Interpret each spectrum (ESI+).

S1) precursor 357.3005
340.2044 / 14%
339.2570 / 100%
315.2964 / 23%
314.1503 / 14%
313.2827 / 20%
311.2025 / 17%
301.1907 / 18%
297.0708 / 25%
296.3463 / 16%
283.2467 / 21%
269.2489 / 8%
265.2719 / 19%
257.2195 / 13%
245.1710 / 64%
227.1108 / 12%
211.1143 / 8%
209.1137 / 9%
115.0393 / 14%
Tentative composition C21H41O4+. Much of the strong signal is not assigned to this ion. tR 26.0 min.

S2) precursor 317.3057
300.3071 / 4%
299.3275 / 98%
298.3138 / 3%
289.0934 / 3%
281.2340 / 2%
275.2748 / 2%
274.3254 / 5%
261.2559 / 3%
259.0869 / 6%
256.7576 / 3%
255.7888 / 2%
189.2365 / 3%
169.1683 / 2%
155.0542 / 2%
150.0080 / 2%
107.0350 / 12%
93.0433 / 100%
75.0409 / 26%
Tentative composition C19H41O3+. A better scan would help confirm this. Much of the strong signal is not assigned to this ion. tR 26.6 min.

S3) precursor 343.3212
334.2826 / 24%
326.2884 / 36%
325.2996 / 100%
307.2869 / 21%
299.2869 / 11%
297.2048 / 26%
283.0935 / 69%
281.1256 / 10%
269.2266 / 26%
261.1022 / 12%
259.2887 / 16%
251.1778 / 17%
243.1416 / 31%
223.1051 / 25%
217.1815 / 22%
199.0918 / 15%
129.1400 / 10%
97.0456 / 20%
Tentative composition C21H43O3+. A better scan would help confirm this. Much of the strong signal is not assigned to this ion. tR 27.4 min.

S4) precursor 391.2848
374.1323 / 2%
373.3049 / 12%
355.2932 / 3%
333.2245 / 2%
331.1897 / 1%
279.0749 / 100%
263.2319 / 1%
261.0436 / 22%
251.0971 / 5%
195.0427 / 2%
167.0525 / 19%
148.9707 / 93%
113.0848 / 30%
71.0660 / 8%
Tentative composition C24H39O4+. A better scan would help confirm this. Much of the strong signal is not assigned to this ion. tR 26.8 min.

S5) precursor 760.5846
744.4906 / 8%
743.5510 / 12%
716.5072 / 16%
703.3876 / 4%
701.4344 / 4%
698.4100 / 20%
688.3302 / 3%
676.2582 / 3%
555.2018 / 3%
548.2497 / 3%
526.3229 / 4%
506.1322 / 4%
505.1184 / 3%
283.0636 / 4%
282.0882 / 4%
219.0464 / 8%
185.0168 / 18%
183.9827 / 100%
Tentative composition C42H83NO8P+. A better scan would help confirm this. Much of the strong signal is not assigned to this ion. tR 26.4 min.

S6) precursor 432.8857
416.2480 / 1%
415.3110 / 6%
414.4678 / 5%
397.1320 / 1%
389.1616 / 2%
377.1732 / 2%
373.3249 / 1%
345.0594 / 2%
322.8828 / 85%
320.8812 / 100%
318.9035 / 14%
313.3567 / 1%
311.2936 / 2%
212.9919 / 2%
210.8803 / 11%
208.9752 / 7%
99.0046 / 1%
Reads as inorganic or metal-containing ion. A better scan would help confirm this. tR 27.3 min.

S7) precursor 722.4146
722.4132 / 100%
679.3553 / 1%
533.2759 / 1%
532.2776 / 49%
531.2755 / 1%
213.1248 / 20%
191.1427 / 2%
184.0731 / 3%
Tentatively Antioxidant TH-1790, Cc1cc(C(C)(C)C)c(O)c(C)c1Cn1c(=O)n(Cc2c(C)cc(C(C)(C)C)c(O)c2C)c(=O)n(Cc2c(C)cc(C(C)(C)C)c(O)c2C)c1=O (C42H57N3O6, [M+Na]+). tR 27.5 min.
Peaks: 184.0731 = C10H11NNaO+; 191.1427 = C13H19O+; 213.1248 = C13H18NaO+; 532.2776 = C29H39N3NaO5+; 722.4132 = C42H57N3NaO6+ precursor
Chance of each structure for C42H57N3O6 [M+Na]+: Antioxidant TH-1790, Cc1cc(C(C)(C)C)c(O)c(C)c1Cn1c(=O)n(Cc2c(C)cc(C(C)(C)C)c(O)c2C)c(=O)n(Cc2c(C)cc(C(C)(C)C)c(O)c2C)c1=O: 57%; CCc1cc(Cn2c(=O)n(Cc3cc(CC)c(O)c(C(C)(C)C)c3)c(=O)n(Cc3cc(CC)c(O)c(C(C)(C)C)c3)c2=O)cc(C(C)(C)C)c1O: 4%; CC(C)c1cc(Cn2c(=O)n(Cc3cc(C(C)C)c(O)c(C(C)C)c3)c(=O)n(Cc3cc(C(C)C)c(O)c(C(C)C)c3)c2=O)cc(C(C)C)c1O: 4%; none of these: 35%

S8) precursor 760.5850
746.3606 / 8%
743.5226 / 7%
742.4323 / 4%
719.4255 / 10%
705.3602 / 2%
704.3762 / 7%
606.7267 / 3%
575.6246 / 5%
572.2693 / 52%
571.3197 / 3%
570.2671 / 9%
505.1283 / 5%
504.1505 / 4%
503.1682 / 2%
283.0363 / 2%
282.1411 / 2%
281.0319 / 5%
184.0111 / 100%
Tentative composition C42H83NO8P+. A better scan would help confirm this. Much of the strong signal is not assigned to this ion. tR 27.7 min.

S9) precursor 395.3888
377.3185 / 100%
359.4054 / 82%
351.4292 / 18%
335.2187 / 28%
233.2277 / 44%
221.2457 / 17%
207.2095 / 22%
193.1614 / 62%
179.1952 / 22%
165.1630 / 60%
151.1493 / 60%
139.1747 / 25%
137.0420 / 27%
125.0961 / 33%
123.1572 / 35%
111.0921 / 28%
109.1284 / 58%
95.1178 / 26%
Ion formula C26H51O2+; adduct and structure open. A better scan would help confirm this. Much of the strong signal is not assigned to this ion. tR 27.8 min.

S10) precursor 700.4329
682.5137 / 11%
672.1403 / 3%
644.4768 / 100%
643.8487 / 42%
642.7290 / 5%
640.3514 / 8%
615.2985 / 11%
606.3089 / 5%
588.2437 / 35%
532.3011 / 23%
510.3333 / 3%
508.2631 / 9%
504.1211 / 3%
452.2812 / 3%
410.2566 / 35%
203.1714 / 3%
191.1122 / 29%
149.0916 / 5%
Tentative composition C42H58N3O6+. This ion alone may not settle the call. tR 27.5 min.

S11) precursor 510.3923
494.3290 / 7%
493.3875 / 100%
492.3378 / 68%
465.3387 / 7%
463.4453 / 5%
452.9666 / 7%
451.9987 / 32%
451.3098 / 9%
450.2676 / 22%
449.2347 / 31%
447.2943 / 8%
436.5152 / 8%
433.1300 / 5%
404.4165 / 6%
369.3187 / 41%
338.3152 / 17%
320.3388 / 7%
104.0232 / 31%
Tentative composition C26H57NO6P+. tR 26.7 min.

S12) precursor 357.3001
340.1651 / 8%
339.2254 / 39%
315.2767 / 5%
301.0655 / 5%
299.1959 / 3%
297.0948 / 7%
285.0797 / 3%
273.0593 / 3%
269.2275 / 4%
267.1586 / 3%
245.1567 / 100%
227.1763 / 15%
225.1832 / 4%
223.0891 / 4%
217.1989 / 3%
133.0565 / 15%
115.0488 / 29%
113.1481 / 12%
Ion formula C21H41O4+; adduct and structure open. A better scan would help confirm this. Much of the strong signal is not assigned to this ion. tR 27.0 min.

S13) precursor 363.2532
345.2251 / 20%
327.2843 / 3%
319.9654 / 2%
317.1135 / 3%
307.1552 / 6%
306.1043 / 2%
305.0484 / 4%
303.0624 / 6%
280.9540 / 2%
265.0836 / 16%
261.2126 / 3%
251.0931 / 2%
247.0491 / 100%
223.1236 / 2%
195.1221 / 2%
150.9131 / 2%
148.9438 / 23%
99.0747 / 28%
Ion formula C22H35O4+; adduct and structure open. A better scan would help confirm this. Much of the strong signal is not assigned to this ion. tR 27.2 min.

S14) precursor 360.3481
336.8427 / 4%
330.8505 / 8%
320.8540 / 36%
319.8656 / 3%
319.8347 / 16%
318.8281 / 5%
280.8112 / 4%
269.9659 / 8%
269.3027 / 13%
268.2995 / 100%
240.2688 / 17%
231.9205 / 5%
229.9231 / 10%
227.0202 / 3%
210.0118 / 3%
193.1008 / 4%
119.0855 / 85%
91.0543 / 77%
Tentative composition C21H46NO3+. A better scan would help confirm this. tR 27.4 min.
Peaks: 91.0543 = C7H7+; 119.0855 = C9H11+; 240.2688 = C16H34N+; 268.2995 = C18H38N+
Chance of each structure for C21H42O3 [M+NH4]+: Propylene glycol monostearate, CCCCCCCCCCCCCCCCCC(=O)OCC(C)O: 14%; none of these: 86%

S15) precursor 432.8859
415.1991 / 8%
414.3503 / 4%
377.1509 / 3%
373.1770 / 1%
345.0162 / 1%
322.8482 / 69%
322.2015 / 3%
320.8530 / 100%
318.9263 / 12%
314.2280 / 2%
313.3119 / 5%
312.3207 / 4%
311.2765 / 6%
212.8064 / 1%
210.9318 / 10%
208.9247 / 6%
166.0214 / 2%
Reads as inorganic or metal-containing ion. A better scan would help confirm this. tR 26.2 min.

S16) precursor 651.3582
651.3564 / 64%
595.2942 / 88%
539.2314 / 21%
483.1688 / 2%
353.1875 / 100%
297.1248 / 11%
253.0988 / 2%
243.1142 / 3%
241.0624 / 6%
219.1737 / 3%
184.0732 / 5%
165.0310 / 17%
Losses from the precursor: C4H8 to 595.2942. Formula candidates: C35H57O7P2+ (score 0.66, explains 100%). Top candidate: [M+H]+ of C35H56O7P2. Assuming C35H57O7P2+: fragments: 595.2942 C31H49O7P2+, 539.2314 C27H41O7P2+, 353.1875 C19H30O4P+, 297.1248 C15H22O4P+, 241.0624 C11H14O4P+, 165.0310 C5H10O4P+. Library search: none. tR 26.9 min.

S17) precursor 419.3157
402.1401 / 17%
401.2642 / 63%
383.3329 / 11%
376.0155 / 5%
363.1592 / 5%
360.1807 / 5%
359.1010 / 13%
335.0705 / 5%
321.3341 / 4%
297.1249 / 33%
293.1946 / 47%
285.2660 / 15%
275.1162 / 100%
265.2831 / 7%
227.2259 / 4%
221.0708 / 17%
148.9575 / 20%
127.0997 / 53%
Ion formula C26H43O4+; adduct and structure open. A better scan would help confirm this. Much of the strong signal is not assigned to this ion. tR 27.3 min.

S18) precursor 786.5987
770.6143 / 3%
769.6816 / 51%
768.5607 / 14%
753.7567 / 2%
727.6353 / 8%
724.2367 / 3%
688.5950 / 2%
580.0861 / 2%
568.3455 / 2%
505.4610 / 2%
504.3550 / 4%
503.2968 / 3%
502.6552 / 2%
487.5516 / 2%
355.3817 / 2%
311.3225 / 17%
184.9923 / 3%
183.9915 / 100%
Tentative composition C44H85NO8P+. A better scan would help confirm this. tR 26.0 min.
Peaks: 183.9915 = C7H5O4P+•

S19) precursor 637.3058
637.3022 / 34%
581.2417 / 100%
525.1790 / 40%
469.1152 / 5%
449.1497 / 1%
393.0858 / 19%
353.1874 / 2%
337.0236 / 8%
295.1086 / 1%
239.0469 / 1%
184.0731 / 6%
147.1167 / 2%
Tentatively CC(C)(C)c1ccc(OP2(=O)OCC3(CO2)COP(=O)(Oc2ccc(C(C)(C)C)cc2C(C)(C)C)OC3)c(C(C)(C)C)c1 (C33H50O8P2, [M+H]+). A better scan would help confirm this. tR 26.7 min.
Peaks: 337.0236 = C11H15O8P2+; 393.0858 = C15H23O8P2+; 525.1790 = C25H35O8P2+; 581.2417 = C29H43O8P2+; 637.3022 = C33H51O8P2+ precursor
Chance of each structure for C33H50O8P2 [M+H]+: CC(C)(C)c1ccc(OP2(=O)OCC3(CO2)COP(=O)(Oc2ccc(C(C)(C)C)cc2C(C)(C)C)OC3)c(C(C)(C)C)c1: 55%; none of these: 45%

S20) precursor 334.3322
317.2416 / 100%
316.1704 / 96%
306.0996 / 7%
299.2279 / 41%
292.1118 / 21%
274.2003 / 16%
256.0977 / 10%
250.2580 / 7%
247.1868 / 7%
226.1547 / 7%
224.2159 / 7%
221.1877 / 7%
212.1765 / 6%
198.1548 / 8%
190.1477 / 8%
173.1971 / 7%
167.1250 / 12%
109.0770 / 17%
Tentative composition C19H44NO3+. A better scan would help confirm this. Much of the strong signal is not assigned to this ion. tR 26.6 min.

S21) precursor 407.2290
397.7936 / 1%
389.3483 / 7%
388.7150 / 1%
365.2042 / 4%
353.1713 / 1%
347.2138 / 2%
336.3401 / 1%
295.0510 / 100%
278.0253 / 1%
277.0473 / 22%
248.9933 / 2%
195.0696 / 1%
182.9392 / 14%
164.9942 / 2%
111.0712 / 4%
Ion formula C20H39O4S2+; adduct and structure open. A better scan would help confirm this. Much of the strong signal is not assigned to this ion. tR 27.6 min.

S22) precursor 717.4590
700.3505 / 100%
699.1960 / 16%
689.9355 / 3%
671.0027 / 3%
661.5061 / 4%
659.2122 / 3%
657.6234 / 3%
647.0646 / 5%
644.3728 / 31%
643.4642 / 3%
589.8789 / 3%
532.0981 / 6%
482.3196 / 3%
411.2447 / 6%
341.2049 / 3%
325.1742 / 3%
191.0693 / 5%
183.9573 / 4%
Tentative composition C42H61N4O6+. A better scan would help confirm this. Much of the strong signal is not assigned to this ion. tR 27.4 min.

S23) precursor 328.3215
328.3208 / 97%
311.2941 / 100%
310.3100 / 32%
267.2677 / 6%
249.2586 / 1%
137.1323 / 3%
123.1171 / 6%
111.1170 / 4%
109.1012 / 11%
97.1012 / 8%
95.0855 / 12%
[M+H]+ of C20H41NO2; probably NAE 18:0, CCCCCCCCCCCCCCCCCC(=O)NCCO or a near isomer. tR 26.0 min.
Peaks: 95.0855 = C7H11+; 97.1012 = C7H13+; 109.1012 = C8H13+; 111.1170 = C8H15+; 123.1171 = C9H15+; 267.2677 = C18H35O+; 310.3100 = C20H40NO+; 311.2941 = C20H39O2+; 328.3208 = C20H42NO2+ precursor
Chance of each structure for C20H41NO2 [M+H]+: NAE 18:0, CCCCCCCCCCCCCCCCCC(=O)NCCO: 70%; none of these: 30%

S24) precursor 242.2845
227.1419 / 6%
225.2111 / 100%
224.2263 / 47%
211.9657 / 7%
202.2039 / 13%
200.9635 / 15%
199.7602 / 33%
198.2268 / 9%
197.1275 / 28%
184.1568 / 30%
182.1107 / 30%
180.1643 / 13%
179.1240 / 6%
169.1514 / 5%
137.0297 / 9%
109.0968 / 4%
Tentative composition C16H36N+. tR 27.6 min.

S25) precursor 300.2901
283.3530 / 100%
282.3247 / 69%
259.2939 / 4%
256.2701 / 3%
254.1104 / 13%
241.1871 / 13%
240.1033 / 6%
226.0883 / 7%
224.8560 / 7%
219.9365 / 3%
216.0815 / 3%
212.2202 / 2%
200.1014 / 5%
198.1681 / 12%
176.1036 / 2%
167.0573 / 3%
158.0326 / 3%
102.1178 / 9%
Ion formula C18H38NO2+; adduct and structure open. Much of the strong signal is not assigned to this ion. tR 26.2 min.

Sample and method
Source: Homo sapiens
Instrument: LTQ Orbitrap Velos
Run details: time: 12 h; material: cultured lung cells, lipid extract; strain: Calu-3; method: lipidomics LC-MS/MS, positive mode, C18 column, LTQ Orbitrap Velos; extract: MPLEx chloroform/methanol, organic phase (lipids); treatment: pandemic H1N1 influenza virus (Cal04)
Title: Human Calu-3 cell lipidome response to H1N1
